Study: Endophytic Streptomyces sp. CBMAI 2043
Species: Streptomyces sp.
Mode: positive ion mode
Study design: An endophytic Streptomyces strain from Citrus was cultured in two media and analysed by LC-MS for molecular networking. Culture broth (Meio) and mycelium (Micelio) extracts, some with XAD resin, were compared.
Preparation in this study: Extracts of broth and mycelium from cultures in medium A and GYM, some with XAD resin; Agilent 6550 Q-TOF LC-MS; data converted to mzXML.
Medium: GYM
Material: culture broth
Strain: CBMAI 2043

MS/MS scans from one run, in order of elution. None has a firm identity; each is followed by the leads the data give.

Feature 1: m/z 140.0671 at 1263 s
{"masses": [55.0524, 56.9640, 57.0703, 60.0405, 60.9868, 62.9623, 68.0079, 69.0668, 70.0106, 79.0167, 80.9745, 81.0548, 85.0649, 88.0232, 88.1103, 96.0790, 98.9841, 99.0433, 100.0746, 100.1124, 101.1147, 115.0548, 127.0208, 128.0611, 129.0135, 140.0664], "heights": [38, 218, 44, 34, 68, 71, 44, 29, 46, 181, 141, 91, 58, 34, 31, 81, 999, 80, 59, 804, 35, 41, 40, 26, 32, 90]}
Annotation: By mass alone: 85.0649 C5H9O+.

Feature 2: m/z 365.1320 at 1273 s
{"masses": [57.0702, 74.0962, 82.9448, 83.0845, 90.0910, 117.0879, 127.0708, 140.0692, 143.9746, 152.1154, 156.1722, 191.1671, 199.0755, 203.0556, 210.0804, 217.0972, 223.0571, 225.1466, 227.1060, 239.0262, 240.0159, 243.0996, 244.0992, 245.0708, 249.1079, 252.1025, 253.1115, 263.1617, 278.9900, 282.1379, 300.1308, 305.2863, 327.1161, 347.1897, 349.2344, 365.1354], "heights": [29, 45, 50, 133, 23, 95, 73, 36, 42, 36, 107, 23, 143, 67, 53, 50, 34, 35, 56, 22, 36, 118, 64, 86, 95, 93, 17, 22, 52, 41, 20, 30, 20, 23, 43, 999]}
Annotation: By mass alone: 90.0910 C4H12NO+, 74.0962 C4H12N+, 57.0702 C4H9+.

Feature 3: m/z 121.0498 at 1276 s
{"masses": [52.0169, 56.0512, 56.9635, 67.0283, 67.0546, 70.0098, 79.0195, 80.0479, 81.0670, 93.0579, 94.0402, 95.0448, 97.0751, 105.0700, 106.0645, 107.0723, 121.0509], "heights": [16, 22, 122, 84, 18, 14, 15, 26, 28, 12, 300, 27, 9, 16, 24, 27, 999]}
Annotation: [M+H]+ of C5H4N4, probably Purine, c1ncc2nc[nH]c2n1. A better scan would help confirm this.
Fragment ions: 67.0283 C3H3N2+; 94.0402 C4H4N3+; 121.0509 C5H5N4+ (precursor)
Chance of each structure for C5H4N4 [M+H]+: 80% Purine, c1ncc2nc[nH]c2n1; 20% none of these

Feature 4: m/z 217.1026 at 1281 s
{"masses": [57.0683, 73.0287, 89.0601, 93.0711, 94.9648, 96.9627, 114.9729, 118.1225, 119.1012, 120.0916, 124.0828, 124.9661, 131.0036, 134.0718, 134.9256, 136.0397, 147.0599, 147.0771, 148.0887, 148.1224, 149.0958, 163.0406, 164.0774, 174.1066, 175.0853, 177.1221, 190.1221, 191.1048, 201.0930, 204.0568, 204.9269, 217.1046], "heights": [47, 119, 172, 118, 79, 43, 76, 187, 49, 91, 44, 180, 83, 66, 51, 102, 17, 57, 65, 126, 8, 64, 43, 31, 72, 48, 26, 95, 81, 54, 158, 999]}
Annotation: By mass alone: 89.0601 C4H9O2+, 73.0287 C3H5O2+.

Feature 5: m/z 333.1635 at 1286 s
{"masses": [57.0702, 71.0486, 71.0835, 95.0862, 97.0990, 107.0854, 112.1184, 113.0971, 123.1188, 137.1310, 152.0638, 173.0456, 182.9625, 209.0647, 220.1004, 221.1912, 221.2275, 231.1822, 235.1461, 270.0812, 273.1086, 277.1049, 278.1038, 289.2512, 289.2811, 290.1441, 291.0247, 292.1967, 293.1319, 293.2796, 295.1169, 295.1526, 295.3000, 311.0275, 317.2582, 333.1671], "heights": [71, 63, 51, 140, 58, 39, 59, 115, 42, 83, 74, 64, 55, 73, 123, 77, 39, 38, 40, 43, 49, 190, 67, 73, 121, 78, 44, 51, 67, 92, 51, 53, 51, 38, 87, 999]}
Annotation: Ion formula probably C17H26NaO5+. A better scan would help confirm this.

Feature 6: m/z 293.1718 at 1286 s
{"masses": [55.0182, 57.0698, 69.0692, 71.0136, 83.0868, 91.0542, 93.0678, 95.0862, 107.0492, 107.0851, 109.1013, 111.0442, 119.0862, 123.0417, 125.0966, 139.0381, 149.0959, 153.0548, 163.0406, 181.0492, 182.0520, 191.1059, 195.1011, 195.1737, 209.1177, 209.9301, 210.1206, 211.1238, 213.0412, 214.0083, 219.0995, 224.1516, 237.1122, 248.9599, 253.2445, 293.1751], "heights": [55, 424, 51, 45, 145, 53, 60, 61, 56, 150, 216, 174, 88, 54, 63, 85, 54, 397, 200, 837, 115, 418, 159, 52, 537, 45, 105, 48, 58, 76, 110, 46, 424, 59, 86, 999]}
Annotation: Composition C17H25O4+; not identified further. A better scan would help confirm this.
Fragment ions: 55.0182 C3H3O+; 57.0698 C4H9+; 69.0692 C5H9+; 71.0136 C3H3O2+; 91.0542 C7H7+; 95.0862 C7H11+; 107.0492 C7H7O+; 107.0851 C8H11+; 109.1013 C8H13+; 111.0442 C6H7O2+; 119.0862 C9H11+; 125.0966 C8H13O+; 139.0381 C7H7O3+; 149.0959 C10H13O+; 153.0548 C8H9O3+; 181.0492 C9H9O4+; 191.1059 C12H15O2+; 195.1011 C11H15O3+; 195.1737 C13H23O+; 209.1177 C12H17O3+; 237.1122 C13H17O4+; 293.1751 C17H25O4+ (precursor)

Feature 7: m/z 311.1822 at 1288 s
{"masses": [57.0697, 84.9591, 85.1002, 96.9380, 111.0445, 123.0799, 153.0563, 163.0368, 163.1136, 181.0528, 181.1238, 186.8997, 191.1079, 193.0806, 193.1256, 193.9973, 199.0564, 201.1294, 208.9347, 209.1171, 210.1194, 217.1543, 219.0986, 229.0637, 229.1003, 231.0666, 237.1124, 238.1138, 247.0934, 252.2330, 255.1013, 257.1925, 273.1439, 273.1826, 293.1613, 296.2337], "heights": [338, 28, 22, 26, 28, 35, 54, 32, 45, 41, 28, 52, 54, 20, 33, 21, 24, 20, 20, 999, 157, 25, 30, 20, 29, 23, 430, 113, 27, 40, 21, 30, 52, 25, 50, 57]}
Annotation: C17H27O5+; most likely C17H26O5 as [M+H]+. No structure assigned. A better scan would help confirm this.
Fragment ions: 57.0697 C4H9+; 209.1171 C12H17O3+; 237.1124 C13H17O4+

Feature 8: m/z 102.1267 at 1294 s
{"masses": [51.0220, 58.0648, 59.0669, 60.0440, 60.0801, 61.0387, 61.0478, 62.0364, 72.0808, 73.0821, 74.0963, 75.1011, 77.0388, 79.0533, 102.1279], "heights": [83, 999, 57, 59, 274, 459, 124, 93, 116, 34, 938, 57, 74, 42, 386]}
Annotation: [M+H]+ of C6H15N, probably Triethylamine, CCN(CC)CC. A better scan would help confirm this.
Fragment ions: 58.0648 C3H8N+; 60.0801 C3H10N+; 72.0808 C4H10N+; 74.0963 C4H12N+; 102.1279 C6H16N+ (precursor)
Chance of each structure for C6H15N [M+H]+: 74% Triethylamine, CCN(CC)CC; 26% none of these

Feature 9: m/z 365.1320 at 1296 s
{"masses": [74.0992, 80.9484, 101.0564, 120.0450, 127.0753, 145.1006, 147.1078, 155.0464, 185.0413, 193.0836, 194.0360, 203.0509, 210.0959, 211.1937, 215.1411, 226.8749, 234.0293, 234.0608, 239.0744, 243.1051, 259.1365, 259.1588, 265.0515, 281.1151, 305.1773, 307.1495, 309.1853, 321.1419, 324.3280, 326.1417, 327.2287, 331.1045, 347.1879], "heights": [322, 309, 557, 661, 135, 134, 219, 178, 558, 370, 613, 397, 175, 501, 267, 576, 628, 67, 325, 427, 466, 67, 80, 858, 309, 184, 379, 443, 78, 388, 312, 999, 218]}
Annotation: Ion formula probably C20H22NaO5+. A better scan would help confirm this.

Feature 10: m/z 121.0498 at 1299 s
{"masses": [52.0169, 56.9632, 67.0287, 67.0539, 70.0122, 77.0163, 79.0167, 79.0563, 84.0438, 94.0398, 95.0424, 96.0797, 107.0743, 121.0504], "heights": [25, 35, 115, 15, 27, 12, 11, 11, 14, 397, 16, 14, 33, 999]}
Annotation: [M+H]+ of C5H4N4; best candidate, uncertain: Purine, c1ncc2nc[nH]c2n1.
Fragment ions: 67.0287 C3H3N2+; 94.0398 C4H4N3+; 121.0504 C5H5N4+ (precursor)
Chance of each structure for C5H4N4 [M+H]+: 70% Purine, c1ncc2nc[nH]c2n1; 3% 2,4,7,8-tetrazabicyclo[4.2.1]nona-1(8),2,4,6(9)-tetraene, C1=NC=Nc2cc1[nH]n2; 27% none of these

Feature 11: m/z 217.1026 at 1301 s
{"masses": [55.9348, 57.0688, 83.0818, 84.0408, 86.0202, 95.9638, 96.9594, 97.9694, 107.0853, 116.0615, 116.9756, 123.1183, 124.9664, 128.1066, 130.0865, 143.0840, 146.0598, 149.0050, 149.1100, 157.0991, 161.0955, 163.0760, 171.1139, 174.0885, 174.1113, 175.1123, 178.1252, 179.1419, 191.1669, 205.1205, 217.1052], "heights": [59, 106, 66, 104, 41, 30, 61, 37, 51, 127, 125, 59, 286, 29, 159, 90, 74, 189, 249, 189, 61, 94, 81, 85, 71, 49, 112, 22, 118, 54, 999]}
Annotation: By mass alone: 130.0865 C6H12NO2+, 107.0853 C8H11+.

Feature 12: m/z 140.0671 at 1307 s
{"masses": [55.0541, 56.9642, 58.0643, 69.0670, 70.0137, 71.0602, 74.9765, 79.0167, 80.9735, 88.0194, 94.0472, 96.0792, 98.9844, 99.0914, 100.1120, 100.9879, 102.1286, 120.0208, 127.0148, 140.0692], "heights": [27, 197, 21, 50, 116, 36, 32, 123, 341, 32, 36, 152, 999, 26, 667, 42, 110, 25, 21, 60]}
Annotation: Mass differences fit CO2 to 96.0792.

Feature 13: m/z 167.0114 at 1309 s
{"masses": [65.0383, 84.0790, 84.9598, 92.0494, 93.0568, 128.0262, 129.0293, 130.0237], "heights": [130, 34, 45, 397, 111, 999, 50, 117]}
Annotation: By mass alone: 92.0494 C6H6N+.

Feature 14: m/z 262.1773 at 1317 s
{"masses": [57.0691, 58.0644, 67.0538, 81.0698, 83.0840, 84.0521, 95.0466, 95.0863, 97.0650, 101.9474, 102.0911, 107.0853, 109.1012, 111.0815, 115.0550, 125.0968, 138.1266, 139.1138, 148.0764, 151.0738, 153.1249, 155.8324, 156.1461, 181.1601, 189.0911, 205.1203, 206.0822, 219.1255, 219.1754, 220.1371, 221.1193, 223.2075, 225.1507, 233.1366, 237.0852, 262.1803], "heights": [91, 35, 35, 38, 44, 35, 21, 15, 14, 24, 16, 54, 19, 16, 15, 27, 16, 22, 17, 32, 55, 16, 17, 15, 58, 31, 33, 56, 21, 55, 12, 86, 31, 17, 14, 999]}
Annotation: Ion formula probably C16H24NO2+.

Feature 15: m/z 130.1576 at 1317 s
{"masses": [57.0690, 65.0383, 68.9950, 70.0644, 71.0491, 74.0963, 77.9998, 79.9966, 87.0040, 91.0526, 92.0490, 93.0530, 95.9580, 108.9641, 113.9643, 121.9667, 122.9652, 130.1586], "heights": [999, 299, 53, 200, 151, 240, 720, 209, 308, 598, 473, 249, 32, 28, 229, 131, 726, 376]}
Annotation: Ion formula probably C8H20N+. A better scan would help confirm this. Some main peaks are unassigned, so the spectrum may be mixed.

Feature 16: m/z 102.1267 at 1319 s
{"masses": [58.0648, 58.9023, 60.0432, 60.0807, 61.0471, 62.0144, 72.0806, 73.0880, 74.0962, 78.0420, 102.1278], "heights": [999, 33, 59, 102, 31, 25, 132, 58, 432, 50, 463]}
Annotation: [M+H]+ of C6H15N; best candidate, uncertain: Triethylamine, CCN(CC)CC.
Fragment ions: 58.0648 C3H8N+; 60.0807 C3H10N+; 72.0806 C4H10N+; 74.0962 C4H12N+; 102.1278 C6H16N+ (precursor)
Chance of each structure for C6H15N [M+H]+: 63% Triethylamine, CCN(CC)CC; 37% none of these
